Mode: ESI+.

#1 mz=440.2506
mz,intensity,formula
84.045,6,C4H6NO+
84.081,15,C5H10N+
86.097,7,C5H12N+
104.071,3,
110.072,9,C5H8N3+
116.071,5,C5H10NO2+
120.081,3,
129.102,13,
130.086,7,C6H12NO2+
136.076,4,
141.102,40,C7H13N2O+
169.097,46,C8H13N2O2+
201.123,100,C9H17N2O3+
222.124,5,C11H16N3O2+
240.134,12,C11H18N3O3+
272.160,15,C12H22N3O4+
369.213,4,
440.253,10,precursor
ID: Ion formula probably C20H34N5O6+. (p = 0.59). Retention time: 132 s.

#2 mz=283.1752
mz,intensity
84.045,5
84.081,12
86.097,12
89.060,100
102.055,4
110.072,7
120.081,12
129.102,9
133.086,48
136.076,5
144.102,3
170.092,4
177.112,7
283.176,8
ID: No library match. No confident formula. Small ions: 136.076 C8H10NO+, 133.086 C6H13O3+, 110.072 C5H8N3+, 89.060 C4H9O2+. Often a marker: 133.086 (polyethylene glycol unit), 89.060 (polyethylene glycol unit); isomers are possible. Retention time: 168 s.

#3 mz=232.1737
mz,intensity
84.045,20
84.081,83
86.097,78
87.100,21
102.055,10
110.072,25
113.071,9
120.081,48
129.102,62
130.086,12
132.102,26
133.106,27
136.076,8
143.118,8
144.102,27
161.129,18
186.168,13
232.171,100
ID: Likely formula C11H22N2O3 ([M+H]+, ion C11H23N2O3+). Class: Carboxylic acids and derivatives. What was isolated is the M+1 isotope of that ion. (p = 0.89). Retention time: 141 s.

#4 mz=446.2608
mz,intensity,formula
84.045,27,C4H6NO+
84.081,45,C5H10N+
86.097,100,C5H12N+
104.071,18,C4H10NO2+
110.072,24,C5H8N3+
129.102,54,
144.066,18,C6H10NO3+
161.092,20,C6H13N2O3+
169.061,17,C7H9N2O3+
170.092,20,C7H12N3O2+
173.128,24,C8H17N2O2+
187.144,17,C9H19N2O2+
201.123,19,C9H17N2O3+
212.103,33,C9H14N3O3+
244.129,19,C10H18N3O4+
297.192,20,
325.187,21,C15H25N4O4+
428.251,27,C19H34N5O6+
ID: Ion formula probably C19H36N5O7+. (p = 0.57). Retention time: 121 s.

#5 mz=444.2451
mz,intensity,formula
84.045,22,C4H6NO+
84.081,81,C5H10N+
86.097,78,C5H12N+
129.102,86,
143.118,39,C7H15N2O+
144.102,20,C7H14NO2+
155.081,16,C7H11N2O2+
157.097,38,C7H13N2O2+
161.128,21,C7H17N2O2+
167.081,100,C8H11N2O2+
171.113,30,C8H15N2O2+
185.092,52,C8H13N2O3+
189.123,16,C8H17N2O3+
238.118,85,C11H16N3O3+
256.129,86,C11H18N3O4+
327.202,45,C15H27N4O4+
355.197,37,C16H27N4O5+
444.244,27,precursor
ID: Ion formula probably C19H34N5O7+. This ion alone may not settle the call. (p = 0.57). Retention time: 125 s.

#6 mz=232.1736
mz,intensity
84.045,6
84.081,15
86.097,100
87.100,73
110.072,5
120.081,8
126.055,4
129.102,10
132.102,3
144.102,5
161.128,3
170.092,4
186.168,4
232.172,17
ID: Tentatively H-Ile-Val-OH, CCC(C)C(N)C(=O)NC(C(=O)O)C(C)C or a related isomer (C11H22N2O3, [M+H]+). What was isolated is the M+1 isotope of that ion. (p = 0.54). Retention time: 112 s.

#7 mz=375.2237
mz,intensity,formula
84.045,31,C4H6NO+
84.081,51,C5H10N+
86.097,100,C5H12N+
101.071,14,C4H9N2O+
102.055,14,C4H8NO2+
110.072,31,C5H8N3+
116.071,15,C5H10NO2+
129.102,85,
143.118,14,C7H15N2O+
144.065,29,C6H10NO3+
145.097,26,C6H13N2O2+
159.113,11,C7H15N2O2+
161.092,31,C6H13N2O3+
173.092,34,C7H13N2O3+
187.108,13,C8H15N2O3+
187.144,35,C9H19N2O2+
203.139,21,C9H19N2O3+
215.139,11,C10H19N2O3+
ID: Likely formula C16H30N4O6 ([M+H]+, ion C16H31N4O6+). (p = 0.72). Retention time: 138 s.

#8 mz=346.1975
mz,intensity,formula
84.045,10,C4H6NO+
84.081,20,C5H10N+
86.097,100,C5H12N+
102.055,6,C4H8NO2+
110.072,8,C5H8N3+
116.071,6,C5H10NO2+
120.081,4,
129.102,17,
130.086,6,C6H12NO2+
130.106,3,
136.076,4,
144.066,7,C6H10NO3+
157.097,4,C7H13N2O2+
185.165,77,C10H21N2O+
213.160,25,C11H21N2O2+
229.155,7,C11H21N2O3+
247.129,13,C10H19N2O5+
328.224,4,
ID: Likely formula C15H27N3O6 ([M+H]+, ion C15H28N3O6+). (p = 0.95). Retention time: 110 s.
Structure candidates for C15H27N3O6 [M+H]+, most likely first: 0.30 Leu-Val-Asp, CC(C)CC(N)C(=O)NC(C(=O)NC(CC(=O)O)C(=O)O)C(C)C; 0.10 Ile-Val-Asp, CCC(C)C(N)C(=O)NC(C(=O)NC(CC(=O)O)C(=O)O)C(C)C; 0.60 other

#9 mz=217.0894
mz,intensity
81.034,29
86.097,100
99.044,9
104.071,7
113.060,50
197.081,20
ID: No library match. No confident formula. Small ions: 113.060 C6H9O2+, 99.044 C5H7O2+, 81.034 C5H5O+. Retention time: 137 s.

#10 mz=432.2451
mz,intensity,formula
84.045,20,C4H6NO+
84.081,34,C5H10N+
86.097,100,C5H12N+
101.071,14,C4H9N2O+
110.072,31,C5H8N3+
129.102,47,
143.118,66,C7H15N2O+
144.066,13,C6H10NO3+
145.097,15,C6H13N2O2+
155.081,32,C7H11N2O2+
159.076,13,C6H11N2O3+
161.092,15,C6H13N2O3+
171.113,25,C8H15N2O2+
173.092,21,C7H13N2O3+
173.128,20,C8H17N2O2+
212.103,51,C9H14N3O3+
230.113,17,C9H16N3O4+
315.202,30,C14H27N4O4+
ID: Ion formula probably C18H34N5O7+. (p = 0.68). Retention time: 123 s.

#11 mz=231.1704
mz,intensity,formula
84.081,9,C5H10N+
86.097,100,C5H12N+
129.102,6,
132.102,13,C6H14NO2+
185.165,7,C10H21N2O+
231.170,13,precursor
ID: Tentatively H-Ile-Val-OH, CCC(C)C(N)C(=O)NC(C(=O)O)C(C)C or a related isomer (C11H22N2O3, [M+H]+). (p = 0.55). Retention time: 116 s.
Structure candidates for C11H22N2O3 [M+H]+, most likely first: 0.50 H-Ile-Val-OH, CCC(C)C(N)C(=O)NC(C(=O)O)C(C)C; 0.06 Leucylvaline, CC(C)CC(N)C(=O)NC(C(=O)O)C(C)C; 0.44 other

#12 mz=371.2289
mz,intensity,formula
84.045,21,C4H6NO+
84.081,43,C5H10N+
86.097,66,C5H12N+
110.072,23,C5H8N3+
129.102,52,
130.086,27,C6H12NO2+
141.102,92,C7H13N2O+
144.066,25,C6H10NO3+
161.092,39,C6H13N2O3+
169.097,100,C8H13N2O2+
169.133,28,C9H17N2O+
183.149,36,C10H19N2O+
187.108,22,C8H15N2O3+
197.128,23,C10H17N2O2+
201.123,25,C9H17N2O3+
203.139,19,C9H19N2O3+
258.145,39,C11H20N3O4+
371.229,32,precursor
ID: Ion formula probably C17H31N4O5+. (p = 0.59). Retention time: 147 s.

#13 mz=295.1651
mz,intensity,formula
84.045,7,C4H6NO+
84.081,12,C5H10N+
86.097,100,C5H12N+
102.055,4,
110.072,4,
116.071,4,
120.081,8,
129.102,12,
136.076,19,C8H10NO+
144.102,3,
165.055,4,
182.081,8,C9H12NO3+
295.165,4,precursor
ID: Tentatively H-Leu-Tyr-OH, CC(C)CC(N)C(=O)NC(Cc1ccc(O)cc1)C(=O)O or a related isomer (C15H22N2O4, [M+H]+). (p = 0.54). Retention time: 137 s.
Structure candidates for C15H22N2O4 [M+H]+, most likely first: 0.54 H-Leu-Tyr-OH, CC(C)CC(N)C(=O)NC(Cc1ccc(O)cc1)C(=O)O; 0.11 Ile-Tyr, CCC(C)C(N)C(=O)NC(Cc1ccc(O)cc1)C(=O)O; 0.35 other

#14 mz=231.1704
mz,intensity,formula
84.045,4,
84.081,19,C5H10N+
86.097,97,C5H12N+
120.081,5,
129.102,10,
132.102,100,C6H14NO2+
144.102,7,C7H14NO2+
161.129,5,C7H17N2O2+
173.129,4,
185.165,25,C10H21N2O+
211.144,7,
231.170,74,precursor
ID: Likely formula C11H22N2O3 ([M+H]+, ion C11H23N2O3+). (p = 0.97). Retention time: 140 s.
Structure candidates for C11H22N2O3 [M+H]+, most likely first: 0.25 Valylleucine, CC(C)CC(NC(=O)C(N)C(C)C)C(=O)O; 0.11 ValylIsoleucine, CCC(C)C(NC(=O)C(N)C(C)C)C(=O)O; 0.04 Leucylvaline, CC(C)CC(N)C(=O)NC(C(=O)O)C(C)C; 0.60 other

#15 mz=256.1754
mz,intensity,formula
84.045,3,
84.081,7,
86.097,14,
89.060,100,C4H9O2+ (*CCOCCO)
110.072,11,
129.102,4,
133.086,73,C6H13O3+ (*CCOCCOCCO)
151.096,6,C6H15O4+ (*OCCOCCOCCO)
170.092,8,
177.112,9,C8H17O4+ (*CCOCCOCCOCCO)
195.123,5,C8H19O5+ (*OCCOCCOCCOCCO)
239.149,71,C10H23O6+
ID: [M+NH4]+ of C10H22O6, probably pentaethylene glycol, OCCOCCOCCOCCOCCO. (p = 0.89). Retention time: 145 s.
Structure candidates for C10H22O6 [M+NH4]+, most likely first: 0.89 pentaethylene glycol, OCCOCCOCCOCCOCCO; 0.11 other

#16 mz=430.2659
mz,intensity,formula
84.045,15,C4H6NO+
84.081,35,C5H10N+
86.097,100,C5H12N+
102.055,8,C4H8NO2+
104.071,32,C4H10NO2+
110.072,10,C5H8N3+
116.071,12,C5H10NO2+
129.102,37,
143.118,8,C7H15N2O+
147.076,8,C5H11N2O3+
157.133,8,C8H17N2O+
161.092,10,C6H13N2O3+
185.129,7,C9H17N2O2+
185.165,36,C10H21N2O+
199.180,8,C11H23N2O+
204.098,8,C7H14N3O4+
213.160,14,C11H21N2O2+
218.113,13,C8H16N3O4+
ID: Likely formula C19H35N5O6 ([M+H]+, ion C19H36N5O6+). (p = 0.82). Retention time: 161 s.

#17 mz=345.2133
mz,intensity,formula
84.045,26,C4H6NO+
84.081,37,C5H10N+
86.097,100,C5H12N+
101.071,11,C4H9N2O+
102.055,13,C4H8NO2+
104.071,22,C4H10NO2+
110.071,26,C5H8N3+
116.071,16,C5H10NO2+
120.081,16,
127.087,15,C6H11N2O+
129.102,37,
141.102,20,C7H13N2O+
143.118,23,C7H15N2O+
145.097,13,C6H13N2O2+
169.097,16,C8H13N2O2+
171.112,11,C8H15N2O2+
186.124,67,C8H16N3O2+
214.118,15,C9H16N3O3+
ID: Likely formula C15H28N4O5 ([M+H]+, ion C15H29N4O5+). This scan alone may not settle the call. (p = 0.89). Retention time: 169 s.

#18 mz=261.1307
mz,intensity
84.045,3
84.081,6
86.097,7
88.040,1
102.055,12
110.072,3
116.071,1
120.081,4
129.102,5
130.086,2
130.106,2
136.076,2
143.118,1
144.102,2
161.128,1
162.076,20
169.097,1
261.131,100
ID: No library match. No confident formula. Small ions: 144.102 C7H14NO2+, 143.118 C7H15N2O+, 136.076 C8H10NO+, 130.086 C6H12NO2+, 116.071 C5H10NO2+, 110.072 C5H8N3+, 102.055 C4H8NO2+. Often a marker: 110.072 (histidine immonium); isomers are possible. Retention time: 115 s.

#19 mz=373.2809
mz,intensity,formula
84.045,30,C4H6NO+
84.081,85,C5H10N+
86.097,90,C5H12N+
102.055,12,C4H8NO2+
110.072,10,C5H8N3+
116.071,15,C5H10NO2+
129.102,100,
130.086,9,C6H12NO2+
144.065,54,C6H10NO3+
144.102,8,C7H14NO2+
147.076,12,C5H11N2O3+
161.092,65,C6H13N2O3+
171.149,9,C9H19N2O+
185.165,35,C10H21N2O+
203.103,9,C8H15N2O4+
211.144,21,C11H19N2O2+
213.160,12,C11H21N2O2+
373.284,27,precursor
ID: Tentatively Leu-Lys-Leu, CC(C)CC(N)C(=O)NC(CCCCN)C(=O)NC(CC(C)C)C(=O)O or a related isomer (C18H36N4O4, [M+H]+). (p = 0.51). Retention time: 140 s.

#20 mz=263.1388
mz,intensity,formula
84.045,22,C4H6NO+
84.081,36,C5H10N+
86.097,58,C5H12N+
98.060,12,C5H8NO+
102.055,9,C4H8NO2+
104.053,48,
110.072,45,
116.071,24,C5H10NO2+
120.081,31,
129.102,24,
130.086,11,C6H12NO2+
136.076,8,C8H10NO+
144.102,8,C7H14NO2+
170.092,44,
197.128,8,C10H17N2O2+
211.144,9,
215.139,7,
263.139,100,precursor
ID: Likely formula C14H18N2O3 ([M+H]+, ion C14H19N2O3+). (p = 0.82). Retention time: 151 s.

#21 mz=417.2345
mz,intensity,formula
84.045,26,C4H6NO+
84.081,38,C5H10N+
86.097,100,C5H12N+
102.055,15,C4H8NO2+
110.072,13,C5H8N3+
116.071,26,C5H10NO2+
129.102,41,
144.066,16,C6H10NO3+
161.092,10,C6H13N2O3+
162.076,10,C6H12NO4+
169.097,11,C8H13N2O2+
171.149,20,C9H19N2O+
185.165,11,C10H21N2O+
187.108,15,C8H15N2O3+
199.144,12,C10H19N2O2+
201.123,11,C9H17N2O3+
215.103,12,C9H15N2O4+
229.154,13,C11H21N2O3+
ID: Ion formula probably C18H33N4O7+. (p = 0.59). Retention time: 163 s.

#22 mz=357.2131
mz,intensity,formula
84.045,43,C4H6NO+
84.081,85,C5H10N+
86.097,100,C5H12N+
102.055,21,C4H8NO2+
110.072,43,C5H8N3+
116.071,37,C5H10NO2+
127.087,48,C6H11N2O+
129.102,74,
130.086,26,C6H12NO2+
143.118,16,C7H15N2O+
144.066,14,C6H10NO3+
147.076,25,C5H11N2O3+
155.081,69,C7H11N2O2+
183.149,15,C10H19N2O+
187.108,22,C8H15N2O3+
201.123,20,C9H17N2O3+
244.129,49,C10H18N3O4+
357.213,20,precursor
ID: Likely formula C16H28N4O5 ([M+H]+, ion C16H29N4O5+). (p = 0.87). Retention time: 148 s.

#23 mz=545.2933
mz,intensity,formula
84.045,18,C4H6NO+
84.081,45,C5H10N+
86.097,49,C5H12N+
104.071,21,C4H10NO2+
115.087,16,C5H11N2O+
116.071,20,C5H10NO2+
129.102,50,
143.081,29,C6H11N2O2+
169.097,55,C8H13N2O2+
173.092,24,C7H13N2O3+
175.108,17,C7H15N2O3+
201.087,41,C8H13N2O4+
201.123,45,C9H17N2O3+
229.118,100,C10H17N2O4+
272.124,48,C11H18N3O5+
300.155,61,C13H22N3O5+
343.161,38,C14H23N4O6+
371.192,16,C16H27N4O6+
ID: Ion formula probably C23H41N6O9+. This spectrum alone may not be enough to confirm it. (p = 0.54). Retention time: 164 s.

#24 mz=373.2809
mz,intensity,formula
84.045,16,C4H6NO+
84.081,60,C5H10N+
86.097,86,C5H12N+
102.055,10,C4H8NO2+
104.071,6,C4H10NO2+
110.071,6,C5H8N3+
116.071,9,C5H10NO2+
129.102,100,
144.065,28,C6H10NO3+
146.117,6,C7H16NO2+
147.076,15,C5H11N2O3+
161.092,38,C6H13N2O3+
183.149,9,C10H19N2O+
185.165,37,C10H21N2O+
199.180,10,C11H23N2O+
213.159,13,C11H21N2O2+
228.170,7,C11H22N3O2+
373.282,12,precursor
ID: Tentatively Leu-Lys-Leu, CC(C)CC(N)C(=O)NC(CCCCN)C(=O)NC(CC(C)C)C(=O)O or a related isomer (C18H36N4O4, [M+H]+). (p = 0.51). Retention time: 162 s.

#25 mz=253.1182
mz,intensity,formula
84.045,10,C4H6NO+
84.081,57,C5H10N+
86.097,29,C5H12N+
87.056,8,C3H7N2O+
120.081,89,
129.102,56,
136.076,21,C8H10NO+
144.102,16,C7H14NO2+
161.128,10,
166.086,100,C9H12NO2+
169.133,9,C9H17N2O+
173.128,11,
179.070,8,C10H11O3+
193.097,8,C10H13N2O2+
196.097,9,C10H14NO3+
207.113,26,C11H15N2O2+
232.165,11,
253.118,17,precursor
ID: [M+H]+ of C12H16N2O4; probably Ser-phe, NC(CO)C(=O)NC(Cc1ccccc1)C(=O)O or a near isomer. (p = 0.70). Retention time: 122 s.
Structure candidates for C12H16N2O4 [M+H]+, most likely first: 0.70 Ser-phe, NC(CO)C(=O)NC(Cc1ccccc1)C(=O)O; 0.30 other

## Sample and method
Source given for the study: Lingulodinium
Instrument: Q Exactive
Method: positive mode
Material: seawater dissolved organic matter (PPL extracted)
Setting: coastal pier, red tide bloom
Study: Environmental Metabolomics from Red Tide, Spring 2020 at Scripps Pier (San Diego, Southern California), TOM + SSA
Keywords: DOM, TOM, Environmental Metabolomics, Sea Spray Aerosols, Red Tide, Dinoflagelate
